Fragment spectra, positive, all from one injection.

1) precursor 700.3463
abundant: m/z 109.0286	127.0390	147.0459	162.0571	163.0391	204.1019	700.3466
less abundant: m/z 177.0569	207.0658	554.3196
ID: No confident match or formula. RT 2.9 min.

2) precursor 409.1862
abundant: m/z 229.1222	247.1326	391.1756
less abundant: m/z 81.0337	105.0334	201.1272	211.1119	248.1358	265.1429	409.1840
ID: C21H29O8+; most likely C21H28O8 as [M+H]+. No structure assigned. RT 2.9 min.
Peaks:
- 81.0337 = C5H5O+
- 105.0334 = C7H5O+
- 201.1272 = C14H17O+
- 211.1119 = C15H15O+
- 229.1222 = C15H17O2+
- 247.1326 = C15H19O3+
- 265.1429 = C15H21O4+
- 391.1756 = C21H27O7+ (loss of H2O)
- 409.1840 = C21H29O8+ precursor

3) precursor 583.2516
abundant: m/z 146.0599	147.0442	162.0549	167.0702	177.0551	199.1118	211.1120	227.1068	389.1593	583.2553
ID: Unassigned. RT 2.9 min.

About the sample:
Species: Zea mays with Bacillus subtilis
MS platform: Q-Exactive
Preparation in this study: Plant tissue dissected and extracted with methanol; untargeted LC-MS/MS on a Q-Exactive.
Sample: extract: methanol; material: corn plant tissue; treatment: Bacillus subtilis inoculation
Study: Corn-Bacillus Interaction V
Keywords: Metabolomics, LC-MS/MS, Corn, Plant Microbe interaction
